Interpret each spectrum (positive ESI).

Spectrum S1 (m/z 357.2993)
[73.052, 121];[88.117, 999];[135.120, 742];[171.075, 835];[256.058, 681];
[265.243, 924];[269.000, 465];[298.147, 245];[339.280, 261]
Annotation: Composition C21H41O4+; not identified further. A better scan would help confirm this. It comes off at 175 s.

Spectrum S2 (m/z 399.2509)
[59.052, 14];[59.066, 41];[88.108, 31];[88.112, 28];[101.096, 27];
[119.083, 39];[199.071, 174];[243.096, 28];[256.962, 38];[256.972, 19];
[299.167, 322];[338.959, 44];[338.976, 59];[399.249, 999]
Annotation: Ion formula probably C18H40O7P+. A better scan would help confirm this. It comes off at 178 s.

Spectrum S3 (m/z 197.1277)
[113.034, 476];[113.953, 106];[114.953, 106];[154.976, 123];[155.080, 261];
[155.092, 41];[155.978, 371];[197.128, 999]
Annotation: Ion formula probably C10H17N2O2+. A better scan would help confirm this. It comes off at 175 s.

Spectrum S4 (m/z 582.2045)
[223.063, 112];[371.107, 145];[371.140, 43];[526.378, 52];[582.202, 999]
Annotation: Likely siloxane background ion. A better scan would help confirm this. (p = 0.87). It comes off at 179 s.

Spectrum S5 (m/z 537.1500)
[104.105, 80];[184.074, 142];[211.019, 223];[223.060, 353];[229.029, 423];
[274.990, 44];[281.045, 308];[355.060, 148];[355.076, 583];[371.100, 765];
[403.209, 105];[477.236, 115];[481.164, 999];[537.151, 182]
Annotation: Likely siloxane background ion. A better scan would help confirm this. (p = 0.93). It comes off at 176 s.

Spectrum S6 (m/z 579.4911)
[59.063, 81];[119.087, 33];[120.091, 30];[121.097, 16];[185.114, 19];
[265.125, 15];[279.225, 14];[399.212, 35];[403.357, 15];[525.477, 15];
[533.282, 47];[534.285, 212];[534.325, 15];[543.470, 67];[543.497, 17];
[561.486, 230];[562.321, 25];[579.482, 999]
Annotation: Losses from the precursor: 2 H2O to 543.470. By mass alone: 121.097 C4H13N2O2+. It comes off at 173 s.

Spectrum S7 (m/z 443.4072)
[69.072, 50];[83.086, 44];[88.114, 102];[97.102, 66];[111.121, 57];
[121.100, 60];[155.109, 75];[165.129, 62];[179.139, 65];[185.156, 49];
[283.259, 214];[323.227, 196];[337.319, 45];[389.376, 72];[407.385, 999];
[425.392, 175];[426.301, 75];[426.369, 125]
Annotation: Composition C27H55O4+; not identified further. A better scan would help confirm this. It comes off at 176 s.

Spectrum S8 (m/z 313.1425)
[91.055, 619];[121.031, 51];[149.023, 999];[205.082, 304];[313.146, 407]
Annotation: Likely Benzyl butyl phthalate, CCCCOC(=O)c1ccccc1C(=O)OCc1ccccc1 or a close isomer (C19H20O4, [M+H]+). Class: Benzene and substituted derivatives. (p = 0.81). It comes off at 178 s.
Fragment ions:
  91.055 C7H7+
  149.023 C8H5O3+
  313.146 C19H21O4+ (precursor)
Ranked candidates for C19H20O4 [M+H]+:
  Benzyl butyl phthalate, CCCCOC(=O)c1ccccc1C(=O)OCc1ccccc1 (45%)
  something else (55%)

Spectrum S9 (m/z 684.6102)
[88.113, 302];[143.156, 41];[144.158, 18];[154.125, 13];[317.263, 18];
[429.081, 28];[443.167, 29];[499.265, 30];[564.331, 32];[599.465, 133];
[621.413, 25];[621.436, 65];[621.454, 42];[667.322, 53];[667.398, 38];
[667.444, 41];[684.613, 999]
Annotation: Ion formula probably C41H82NO6+. A better scan would help confirm this. It comes off at 174 s.

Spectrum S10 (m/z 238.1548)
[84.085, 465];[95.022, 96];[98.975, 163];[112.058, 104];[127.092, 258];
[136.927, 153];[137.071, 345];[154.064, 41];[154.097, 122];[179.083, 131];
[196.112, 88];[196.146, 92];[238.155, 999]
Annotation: Ion formula probably C12H20N3O2+. A better scan would help confirm this. It comes off at 175 s.

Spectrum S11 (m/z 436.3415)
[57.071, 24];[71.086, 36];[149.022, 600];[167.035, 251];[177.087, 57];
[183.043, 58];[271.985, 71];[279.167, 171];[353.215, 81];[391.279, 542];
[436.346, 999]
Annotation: Ion formula probably C26H46NO4+. A better scan would help confirm this. It comes off at 178 s.

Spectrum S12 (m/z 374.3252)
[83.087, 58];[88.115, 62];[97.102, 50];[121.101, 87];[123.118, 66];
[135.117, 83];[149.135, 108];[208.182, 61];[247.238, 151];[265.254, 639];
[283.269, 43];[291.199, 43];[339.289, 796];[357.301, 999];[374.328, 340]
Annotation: Likely the lipid MG 18:1 (C21H40O4, [M+NH4]+). (p = 0.89). It comes off at 175 s.
Fragment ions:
  97.102 C7H13+
  121.101 C9H13+
  123.118 C9H15+
  135.117 C10H15+
  265.254 C18H33O+
  339.289 C21H39O3+ loss of H2O + NH3
  357.301 C21H41O4+ loss of NH3
  374.328 C21H44NO4+ (precursor)

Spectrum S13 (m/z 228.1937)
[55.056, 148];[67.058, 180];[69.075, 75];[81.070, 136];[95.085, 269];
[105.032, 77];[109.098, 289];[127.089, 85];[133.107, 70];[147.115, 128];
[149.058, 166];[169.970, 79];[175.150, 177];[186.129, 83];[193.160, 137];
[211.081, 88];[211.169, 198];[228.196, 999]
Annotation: Losses from the precursor: NH3 to 211.169. By mass alone: 81.070 C6H9+. It comes off at 177 s.

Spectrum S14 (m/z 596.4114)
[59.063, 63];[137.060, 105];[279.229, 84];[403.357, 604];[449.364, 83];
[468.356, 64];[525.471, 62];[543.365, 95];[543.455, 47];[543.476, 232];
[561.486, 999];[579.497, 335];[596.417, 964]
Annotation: Ion formula probably C33H58NO8+. A better scan would help confirm this. It comes off at 173 s.

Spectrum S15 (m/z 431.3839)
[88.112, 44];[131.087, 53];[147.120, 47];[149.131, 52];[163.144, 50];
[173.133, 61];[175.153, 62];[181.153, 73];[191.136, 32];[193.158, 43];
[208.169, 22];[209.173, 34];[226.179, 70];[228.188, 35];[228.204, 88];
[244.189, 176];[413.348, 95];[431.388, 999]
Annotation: By mass alone: 173.133 C13H17+, 163.144 C7H19N2O2+, 88.112 C5H14N+. It comes off at 178 s.

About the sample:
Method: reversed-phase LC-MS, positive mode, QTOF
Run type: pooled QC
Study: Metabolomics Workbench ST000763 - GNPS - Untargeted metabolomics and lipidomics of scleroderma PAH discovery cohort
